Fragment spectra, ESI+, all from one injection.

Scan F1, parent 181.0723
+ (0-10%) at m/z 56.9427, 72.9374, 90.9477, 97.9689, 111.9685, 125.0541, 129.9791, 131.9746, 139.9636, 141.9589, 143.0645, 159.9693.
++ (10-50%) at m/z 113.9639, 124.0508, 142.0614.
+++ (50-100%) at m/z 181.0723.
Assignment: The ion is C7H9N4O2+. It comes off at 65 s.

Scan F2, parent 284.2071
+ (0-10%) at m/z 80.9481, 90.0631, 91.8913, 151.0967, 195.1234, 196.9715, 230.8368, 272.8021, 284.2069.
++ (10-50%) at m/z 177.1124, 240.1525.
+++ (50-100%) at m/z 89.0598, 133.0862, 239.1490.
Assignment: [M+NH4]+ of C12H26O6; best candidate, uncertain: 3,6,9,12,15-Pentaoxaheptadecan-1-ol, CCOCCOCCOCCOCCOCCO. Likely class: Organooxygen compounds. It comes off at 59 s.
Chance of each structure for C12H26O6 [M+NH4]+: 3,6,9,12,15-Pentaoxaheptadecan-1-ol, CCOCCOCCOCCOCCOCCO 0.54 | other 0.46
Fragment ions: m/z 89.0598 C4H9O2+ | m/z 133.0862 C6H13O3+ | m/z 151.0967 C6H15O4+ | m/z 239.1490 C10H23O6+ | m/z 284.2069 precursor

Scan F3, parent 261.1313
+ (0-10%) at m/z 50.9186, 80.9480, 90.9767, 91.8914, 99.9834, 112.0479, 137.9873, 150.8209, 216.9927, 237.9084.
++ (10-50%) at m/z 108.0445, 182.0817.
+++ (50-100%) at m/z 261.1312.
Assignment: The ion is C10H22NaO6+. Another ion of the same compound would help confirm this. It comes off at 59 s.

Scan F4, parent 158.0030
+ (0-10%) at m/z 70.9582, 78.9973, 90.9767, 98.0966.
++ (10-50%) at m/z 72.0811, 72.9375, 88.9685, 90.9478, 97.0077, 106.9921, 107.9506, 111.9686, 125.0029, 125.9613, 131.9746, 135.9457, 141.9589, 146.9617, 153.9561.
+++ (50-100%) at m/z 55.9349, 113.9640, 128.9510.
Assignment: Likely inorganic or metal-containing ion. It comes off at 46 s.

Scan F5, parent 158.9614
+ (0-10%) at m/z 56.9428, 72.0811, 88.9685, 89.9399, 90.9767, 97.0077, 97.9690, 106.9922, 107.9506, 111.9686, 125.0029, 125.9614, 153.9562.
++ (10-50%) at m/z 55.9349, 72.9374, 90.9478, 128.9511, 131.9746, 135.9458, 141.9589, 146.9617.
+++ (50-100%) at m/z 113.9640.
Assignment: Likely inorganic or metal-containing ion. It comes off at 53 s.

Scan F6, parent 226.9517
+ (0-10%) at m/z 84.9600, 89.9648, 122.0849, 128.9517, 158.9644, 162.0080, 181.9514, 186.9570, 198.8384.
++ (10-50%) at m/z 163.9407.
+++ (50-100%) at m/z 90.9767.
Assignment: Likely inorganic or metal-containing ion. It comes off at 58 s.

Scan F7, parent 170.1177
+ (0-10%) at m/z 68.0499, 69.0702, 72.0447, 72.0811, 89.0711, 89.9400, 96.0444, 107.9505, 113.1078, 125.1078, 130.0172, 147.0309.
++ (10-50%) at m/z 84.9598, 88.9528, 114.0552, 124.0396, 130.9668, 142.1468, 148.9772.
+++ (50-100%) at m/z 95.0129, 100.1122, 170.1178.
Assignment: Best ion formula, uncertain: C9H16NO2+. Much of the strong signal is not assigned to this ion. It comes off at 43 s.

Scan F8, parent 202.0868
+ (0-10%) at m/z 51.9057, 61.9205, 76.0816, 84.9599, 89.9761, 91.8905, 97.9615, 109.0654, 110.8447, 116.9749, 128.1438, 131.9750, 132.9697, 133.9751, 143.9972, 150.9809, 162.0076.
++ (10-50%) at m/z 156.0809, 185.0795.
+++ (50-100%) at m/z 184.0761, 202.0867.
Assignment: Candidate ion formulas, none certain: C12H12NO2+ (score 0.93, explains 32%). Top candidate: [M+H]+ of C12H11NO2. If C12H12NO2+: fragments: 184.0761 C12H10NO+, 156.0809 C11H10N+. Mass differences fit H2O to 184.0761, CH2O2 to 156.0809. It comes off at 62 s.

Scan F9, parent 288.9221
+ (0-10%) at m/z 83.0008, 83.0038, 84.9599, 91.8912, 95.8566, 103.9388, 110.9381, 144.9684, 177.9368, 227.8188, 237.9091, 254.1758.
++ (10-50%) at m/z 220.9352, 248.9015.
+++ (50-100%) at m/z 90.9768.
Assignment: Likely inorganic or metal-containing ion. It comes off at 59 s.

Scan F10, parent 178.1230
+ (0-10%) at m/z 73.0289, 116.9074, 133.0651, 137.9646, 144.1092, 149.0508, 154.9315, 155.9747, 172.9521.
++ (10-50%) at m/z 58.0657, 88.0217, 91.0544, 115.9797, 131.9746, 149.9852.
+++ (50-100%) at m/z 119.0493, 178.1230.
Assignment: The ion is C11H16NO+. It comes off at 53 s.

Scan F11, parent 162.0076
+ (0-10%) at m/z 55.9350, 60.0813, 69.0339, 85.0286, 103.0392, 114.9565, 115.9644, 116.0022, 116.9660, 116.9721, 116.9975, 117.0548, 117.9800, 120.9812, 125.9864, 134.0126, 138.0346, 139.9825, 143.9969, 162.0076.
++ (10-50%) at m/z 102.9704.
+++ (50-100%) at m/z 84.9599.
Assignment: Likely inorganic or metal-containing ion. It comes off at 55 s.

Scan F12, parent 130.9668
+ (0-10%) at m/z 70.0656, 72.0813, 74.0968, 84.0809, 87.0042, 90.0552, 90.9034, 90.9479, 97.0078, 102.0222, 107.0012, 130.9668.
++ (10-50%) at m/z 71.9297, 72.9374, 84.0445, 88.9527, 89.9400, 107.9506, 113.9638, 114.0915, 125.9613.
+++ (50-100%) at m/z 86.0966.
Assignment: Reads as iron adduct ion (FeC2H5NO2+). It comes off at 46 s.

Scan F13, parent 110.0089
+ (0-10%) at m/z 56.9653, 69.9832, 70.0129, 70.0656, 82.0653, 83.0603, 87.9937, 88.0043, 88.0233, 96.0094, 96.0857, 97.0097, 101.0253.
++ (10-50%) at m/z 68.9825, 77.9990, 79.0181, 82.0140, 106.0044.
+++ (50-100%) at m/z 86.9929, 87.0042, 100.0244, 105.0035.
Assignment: Reads as magnesium adduct ion (MgC3H4NO2+). It comes off at 65 s.

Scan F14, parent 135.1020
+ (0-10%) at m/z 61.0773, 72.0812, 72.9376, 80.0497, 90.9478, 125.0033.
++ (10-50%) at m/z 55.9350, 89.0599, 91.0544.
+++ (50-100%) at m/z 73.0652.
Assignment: Likely 2-(2-Ethoxyethoxy)ethanol, CCOCCOCCO (C6H14O3, [M+H]+). It comes off at 51 s.
Chance of each structure for C6H14O3 [M+H]+: 2-(2-Ethoxyethoxy)ethanol, CCOCCOCCO 0.81 | other 0.19
Fragment ions: m/z 73.0652 C4H9O+ from *CCOCC | m/z 89.0599 C4H9O2+

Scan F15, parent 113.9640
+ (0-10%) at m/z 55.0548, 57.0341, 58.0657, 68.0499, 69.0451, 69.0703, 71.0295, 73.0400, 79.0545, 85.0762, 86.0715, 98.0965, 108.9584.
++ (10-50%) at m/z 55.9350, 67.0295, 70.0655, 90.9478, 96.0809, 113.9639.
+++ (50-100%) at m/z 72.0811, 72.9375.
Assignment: Reads as iron adduct ion (FeC2H4NO+). A better scan would help confirm this. It comes off at 61 s.

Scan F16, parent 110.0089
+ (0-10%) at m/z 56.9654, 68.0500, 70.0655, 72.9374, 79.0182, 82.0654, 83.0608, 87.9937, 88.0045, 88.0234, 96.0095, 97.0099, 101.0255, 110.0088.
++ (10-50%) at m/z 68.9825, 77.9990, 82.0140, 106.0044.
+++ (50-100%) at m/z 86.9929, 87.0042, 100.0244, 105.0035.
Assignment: Reads as magnesium adduct ion (MgC3H4NO2+). It comes off at 44 s.

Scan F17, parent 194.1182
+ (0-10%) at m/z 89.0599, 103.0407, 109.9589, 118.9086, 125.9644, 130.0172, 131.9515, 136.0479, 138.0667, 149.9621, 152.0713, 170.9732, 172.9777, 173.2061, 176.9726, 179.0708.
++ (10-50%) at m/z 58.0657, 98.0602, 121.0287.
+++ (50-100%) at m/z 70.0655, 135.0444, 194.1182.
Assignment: Best ion formula, uncertain: C11H16NO2+. It comes off at 51 s.
Fragment ions: m/z 58.0657 C3H8N+ | m/z 70.0655 C4H8N+ | m/z 98.0602 C5H8NO+ | m/z 121.0287 C7H5O2+ | m/z 135.0444 C8H7O2+ | m/z 152.0713 C8H10NO2+ | m/z 194.1182 precursor

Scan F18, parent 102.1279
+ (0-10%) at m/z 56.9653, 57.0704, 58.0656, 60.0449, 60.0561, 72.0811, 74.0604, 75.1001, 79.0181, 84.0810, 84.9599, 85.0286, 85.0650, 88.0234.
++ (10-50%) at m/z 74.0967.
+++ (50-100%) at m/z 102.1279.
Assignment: Likely formula C6H15N ([M+H]+, ion C6H16N+). Likely class: Organonitrogen compounds. It comes off at 49 s.
Chance of each structure for C6H15N [M+H]+: Triethylamine, CCN(CC)CC 0.61 | other 0.39
Fragment ions: m/z 57.0704 C4H9+ | m/z 58.0656 C3H8N+ | m/z 72.0811 C4H10N+ | m/z 74.0967 C4H12N+ | m/z 102.1279 precursor

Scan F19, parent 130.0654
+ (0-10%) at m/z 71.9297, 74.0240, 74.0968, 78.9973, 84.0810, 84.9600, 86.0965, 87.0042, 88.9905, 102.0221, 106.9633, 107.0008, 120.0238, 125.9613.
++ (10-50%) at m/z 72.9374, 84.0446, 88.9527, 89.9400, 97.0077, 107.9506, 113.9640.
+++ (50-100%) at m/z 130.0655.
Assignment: Best ion formula, uncertain: C9H8N+. May be an in-source fragment. It comes off at 65 s.

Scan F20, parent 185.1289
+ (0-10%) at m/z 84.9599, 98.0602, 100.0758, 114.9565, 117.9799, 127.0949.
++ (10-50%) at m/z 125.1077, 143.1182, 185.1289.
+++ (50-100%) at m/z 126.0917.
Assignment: [M+H]+ of C9H16N2O2; best candidate, uncertain: N-[3-(2-oxopyrrolidin-1-yl)propyl]acetamide, CC(=O)NCCCN1CCCC1=O. It comes off at 44 s.
Chance of each structure for C9H16N2O2 [M+H]+: N-[3-(2-oxopyrrolidin-1-yl)propyl]acetamide, CC(=O)NCCCN1CCCC1=O 0.51 | other 0.49
Fragment ions: m/z 98.0602 C5H8NO+ | m/z 100.0758 C5H10NO+ | m/z 125.1077 C7H13N2+ | m/z 126.0917 C7H12NO+ | m/z 143.1182 C7H15N2O+ | m/z 185.1289 precursor

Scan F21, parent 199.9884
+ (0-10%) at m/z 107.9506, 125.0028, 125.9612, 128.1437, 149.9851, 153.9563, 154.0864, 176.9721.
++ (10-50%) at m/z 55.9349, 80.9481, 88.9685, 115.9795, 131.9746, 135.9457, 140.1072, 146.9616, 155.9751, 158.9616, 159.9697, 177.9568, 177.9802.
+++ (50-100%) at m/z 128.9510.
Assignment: Likely inorganic or metal-containing ion. It comes off at 43 s.

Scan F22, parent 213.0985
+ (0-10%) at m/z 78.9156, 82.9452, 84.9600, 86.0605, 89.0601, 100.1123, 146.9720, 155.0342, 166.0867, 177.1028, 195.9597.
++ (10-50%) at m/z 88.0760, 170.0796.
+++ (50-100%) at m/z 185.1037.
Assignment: [M+H]+ of C8H12N4O3; best candidate, uncertain: CN(C=O)c1c(N)n(C)c(=O)n(C)c1=O. Likely class: Diazines. It comes off at 43 s.
Chance of each structure for C8H12N4O3 [M+H]+: CN(C=O)c1c(N)n(C)c(=O)n(C)c1=O 0.67 | other 0.33
Fragment ions: m/z 88.0760 C4H10NO+ | m/z 170.0796 C6H10N4O2+• | m/z 185.1037 C7H13N4O2+

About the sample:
Organism or sample type: Homo sapiens
MS platform: Q Exactive
Material: serum
Title: U19 T1000 Serum Untargeted Metabolomics
Tags: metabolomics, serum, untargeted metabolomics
